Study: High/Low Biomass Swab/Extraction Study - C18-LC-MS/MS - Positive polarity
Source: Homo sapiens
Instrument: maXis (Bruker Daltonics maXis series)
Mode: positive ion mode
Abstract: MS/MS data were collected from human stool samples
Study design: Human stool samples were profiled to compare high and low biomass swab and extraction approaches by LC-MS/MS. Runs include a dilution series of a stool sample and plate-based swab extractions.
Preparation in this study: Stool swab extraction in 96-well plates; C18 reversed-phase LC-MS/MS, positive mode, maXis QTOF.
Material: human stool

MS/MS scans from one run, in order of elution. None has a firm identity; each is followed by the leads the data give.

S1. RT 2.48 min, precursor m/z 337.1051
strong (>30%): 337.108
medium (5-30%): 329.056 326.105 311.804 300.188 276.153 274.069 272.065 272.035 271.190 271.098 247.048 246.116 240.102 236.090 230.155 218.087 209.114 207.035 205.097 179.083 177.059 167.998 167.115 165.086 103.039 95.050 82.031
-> Ion formula probably C18H18NaO5+. This ion alone may not settle the call.

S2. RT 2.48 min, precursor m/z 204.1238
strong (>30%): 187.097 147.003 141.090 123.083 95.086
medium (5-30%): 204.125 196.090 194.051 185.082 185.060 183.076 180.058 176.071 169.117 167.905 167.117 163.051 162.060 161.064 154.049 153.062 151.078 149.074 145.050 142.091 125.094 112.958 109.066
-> Ion formula probably C9H18NO4+. Some main peaks are unassigned, so the spectrum may be mixed.

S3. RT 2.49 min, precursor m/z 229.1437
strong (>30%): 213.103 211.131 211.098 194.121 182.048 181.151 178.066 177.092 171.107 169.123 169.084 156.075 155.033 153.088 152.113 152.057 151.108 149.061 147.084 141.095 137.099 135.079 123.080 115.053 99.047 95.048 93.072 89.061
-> Ion formula probably C12H21O4+. Some main peaks are unassigned, so the spectrum may be mixed.

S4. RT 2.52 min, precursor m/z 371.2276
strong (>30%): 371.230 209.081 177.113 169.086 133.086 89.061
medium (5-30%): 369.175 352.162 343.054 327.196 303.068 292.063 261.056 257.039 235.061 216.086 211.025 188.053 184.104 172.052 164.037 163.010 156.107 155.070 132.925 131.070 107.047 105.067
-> Composition C16H35O9+; not identified further. This scan alone may not settle the call. Some main peaks are unassigned, so the spectrum may be mixed.

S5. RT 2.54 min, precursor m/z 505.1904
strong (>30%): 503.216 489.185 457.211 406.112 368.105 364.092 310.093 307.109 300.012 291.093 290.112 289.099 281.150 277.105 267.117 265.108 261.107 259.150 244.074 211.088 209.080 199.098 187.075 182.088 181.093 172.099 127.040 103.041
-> Ion formula probably C22H33O13+. This scan alone may not settle the call.

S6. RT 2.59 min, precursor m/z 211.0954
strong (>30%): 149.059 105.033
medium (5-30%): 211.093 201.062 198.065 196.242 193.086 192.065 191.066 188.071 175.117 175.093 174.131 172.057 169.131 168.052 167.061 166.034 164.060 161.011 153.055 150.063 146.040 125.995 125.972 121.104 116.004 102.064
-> Ion formula probably C11H15O4+. This scan alone may not settle the call. Some main peaks are unassigned, so the spectrum may be mixed.

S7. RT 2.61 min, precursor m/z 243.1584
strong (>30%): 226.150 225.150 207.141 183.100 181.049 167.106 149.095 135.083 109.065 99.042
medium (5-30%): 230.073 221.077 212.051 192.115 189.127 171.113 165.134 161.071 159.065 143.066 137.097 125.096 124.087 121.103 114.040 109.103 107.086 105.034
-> Ion formula probably C13H23O4+.

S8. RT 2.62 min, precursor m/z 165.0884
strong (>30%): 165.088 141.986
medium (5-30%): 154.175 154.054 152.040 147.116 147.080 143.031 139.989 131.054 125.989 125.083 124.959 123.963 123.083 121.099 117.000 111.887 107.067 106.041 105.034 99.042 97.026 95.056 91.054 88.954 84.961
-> Composition C8H14NaO2+; not identified further. This ion alone may not settle the call. Some main peaks are unassigned, so the spectrum may be mixed.

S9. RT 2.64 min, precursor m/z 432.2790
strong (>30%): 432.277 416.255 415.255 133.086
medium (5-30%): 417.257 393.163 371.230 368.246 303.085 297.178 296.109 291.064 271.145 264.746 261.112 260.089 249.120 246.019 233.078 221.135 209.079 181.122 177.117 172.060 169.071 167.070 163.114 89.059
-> Composition C18H42NO10+; not identified further. This scan alone may not settle the call.

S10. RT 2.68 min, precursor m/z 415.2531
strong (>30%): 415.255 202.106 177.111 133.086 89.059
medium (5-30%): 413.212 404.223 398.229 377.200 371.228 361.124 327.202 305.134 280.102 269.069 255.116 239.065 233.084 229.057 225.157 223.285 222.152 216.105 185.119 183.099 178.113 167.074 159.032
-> Tentatively Nonaethylene glycol, OCCOCCOCCOCCOCCOCCOCCOCCOCCO (C18H38O10, [M+H]+). Some main peaks are unassigned, so the spectrum may be mixed.

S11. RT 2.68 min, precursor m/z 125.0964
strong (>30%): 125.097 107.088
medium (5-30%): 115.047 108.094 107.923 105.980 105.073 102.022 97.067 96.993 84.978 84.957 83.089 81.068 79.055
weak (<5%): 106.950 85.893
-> Ion formula probably C8H13O+.

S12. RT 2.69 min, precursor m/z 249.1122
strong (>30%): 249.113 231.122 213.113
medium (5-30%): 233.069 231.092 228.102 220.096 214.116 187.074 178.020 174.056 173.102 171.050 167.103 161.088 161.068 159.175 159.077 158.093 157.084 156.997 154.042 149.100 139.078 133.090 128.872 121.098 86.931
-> Ion formula probably C14H17O4+. This scan alone may not settle the call. Some main peaks are unassigned, so the spectrum may be mixed.

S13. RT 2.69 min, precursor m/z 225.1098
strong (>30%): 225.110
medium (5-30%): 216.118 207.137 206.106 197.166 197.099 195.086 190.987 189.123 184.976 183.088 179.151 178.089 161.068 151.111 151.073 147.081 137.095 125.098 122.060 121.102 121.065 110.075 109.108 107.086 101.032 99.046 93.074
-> Ion formula probably C10H18NaO4+. The call may need more than this one scan. Some main peaks are unassigned, so the spectrum may be mixed.

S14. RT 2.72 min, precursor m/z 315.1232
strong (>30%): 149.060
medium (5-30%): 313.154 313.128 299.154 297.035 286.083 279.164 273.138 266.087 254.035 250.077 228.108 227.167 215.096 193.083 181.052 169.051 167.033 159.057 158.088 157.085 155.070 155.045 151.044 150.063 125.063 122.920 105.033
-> Ion formula probably C18H19O5+. Estimated probability 0.57.
Structure candidates for C18H18O5 [M+H]+, most likely first: Diethylene glycol dibenzoate, O=C(OCCOCCOC(=O)c1ccccc1)c1ccccc1: 0.32; not listed: 0.68
Annotated peaks: 105.033 = C7H5O+; 149.060 = C9H9O2+ (loss of C9H10O3); 155.070 = C8H11O3+ (loss of C10H8O2); 157.085 = C8H13O3+ (loss of C10H6O2); 167.033 = C8H7O4+ (loss of C10H12O); 169.051 = C8H9O4+ (loss of C10H10O)

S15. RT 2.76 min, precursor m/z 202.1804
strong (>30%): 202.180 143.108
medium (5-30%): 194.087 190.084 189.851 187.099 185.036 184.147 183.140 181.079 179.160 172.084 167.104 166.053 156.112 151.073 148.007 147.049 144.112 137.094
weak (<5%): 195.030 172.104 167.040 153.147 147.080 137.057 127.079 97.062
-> Ion formula probably C11H24NO2+. Estimated probability 0.81.
Annotated peaks: 143.108 = C8H15O2+ (loss of C3H9N); 202.180 = C11H24NO2+ precursor

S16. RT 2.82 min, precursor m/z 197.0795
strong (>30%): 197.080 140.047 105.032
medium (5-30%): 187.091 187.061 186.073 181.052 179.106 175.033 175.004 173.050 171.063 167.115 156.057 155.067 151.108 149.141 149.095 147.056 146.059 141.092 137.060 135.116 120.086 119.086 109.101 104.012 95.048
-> Composition C8H14NaO4+; not identified further. This ion alone may not settle the call.

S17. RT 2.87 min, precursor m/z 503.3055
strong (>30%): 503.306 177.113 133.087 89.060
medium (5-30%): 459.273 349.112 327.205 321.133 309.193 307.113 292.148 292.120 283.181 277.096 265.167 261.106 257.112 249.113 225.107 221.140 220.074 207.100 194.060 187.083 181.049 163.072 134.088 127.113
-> [M+H]+ of C22H46O12, probably undecaethylene glycol, OCCOCCOCCOCCOCCOCCOCCOCCOCCOCCOCCO. Estimated probability 0.85.
Structure candidates for C22H46O12 [M+H]+, most likely first: undecaethylene glycol, OCCOCCOCCOCCOCCOCCOCCOCCOCCOCCOCCO: 0.85; not listed: 0.15
Annotated peaks: 89.060 = C4H9O2+ from *CCOCCO; 127.113 = C8H15O+; 133.087 = C6H13O3+ from *CCOCCOCCO; 177.113 = C8H17O4+ from *CCOCCOCCOCCO; 181.049 = C9H9O4+; 207.100 = C12H15O3+; 221.140 = C10H21O5+ from *CCOCCOCCOCCOCCO; 249.113 = C14H17O4+; 265.167 = C12H25O6+ from *CCOCCOCCOCCOCCOCCO; 309.193 = C14H29O7+ from *CCOCCOCCOCCOCCOCCOCCO; 327.205 = C14H31O8+ from *OCCOCCOCCOCCOCCOCCOCCO; 503.306 = C22H47O12+ precursor

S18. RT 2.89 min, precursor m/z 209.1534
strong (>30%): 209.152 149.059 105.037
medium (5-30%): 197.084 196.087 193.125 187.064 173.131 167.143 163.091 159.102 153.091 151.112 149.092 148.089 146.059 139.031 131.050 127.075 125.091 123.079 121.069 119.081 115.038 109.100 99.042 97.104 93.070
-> Composition C13H21O2+; not identified further. This scan alone may not settle the call.

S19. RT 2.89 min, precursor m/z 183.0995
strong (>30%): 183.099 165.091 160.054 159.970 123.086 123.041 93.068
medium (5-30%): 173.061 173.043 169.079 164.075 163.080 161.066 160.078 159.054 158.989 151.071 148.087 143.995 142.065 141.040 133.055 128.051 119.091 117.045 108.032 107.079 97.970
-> Ion formula probably C8H16NaO3+. This ion alone may not settle the call. Some main peaks are unassigned, so the spectrum may be mixed.
